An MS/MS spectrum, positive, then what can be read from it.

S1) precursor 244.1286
70.065=19% (C4H8N+); 78.046=17% (C6H6+•); 95.871=21%; 102.104=19%; 116.070=100% (C5H10NO2+); 165.960=19%; 173.092=39% (C7H13N2O3+ (C3H5NO lost)); 227.086=20%; 232.250=21%; 239.086=22%
What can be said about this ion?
Tentative composition C10H18N3O4+. Confidence 0.63. Elutes at 10.2 min. Energy setting: 35.
Candidates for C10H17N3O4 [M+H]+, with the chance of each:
- alanylglycyl-proline, CC(N)C(=O)NCC(=O)N1CCCC1C(=O)O, p=31%
- CNCC(=O)NCC(=O)N1CCCC1C(=O)O (in silico), p=3%
- something else, p=66%

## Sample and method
Organism or sample type: Homo sapiens
Acquired on: Obitrap ID-X Tribrid
Study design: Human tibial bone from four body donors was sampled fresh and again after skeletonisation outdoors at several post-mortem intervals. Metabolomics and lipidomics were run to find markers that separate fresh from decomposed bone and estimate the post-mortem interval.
Time: 2-10 days (fresh, pre-placement)
Material: tibial bone
Method: HILIC, positive ESI, metabolomics
Clinical group: deceased body donor
Decomposition stage: Fresh
Title: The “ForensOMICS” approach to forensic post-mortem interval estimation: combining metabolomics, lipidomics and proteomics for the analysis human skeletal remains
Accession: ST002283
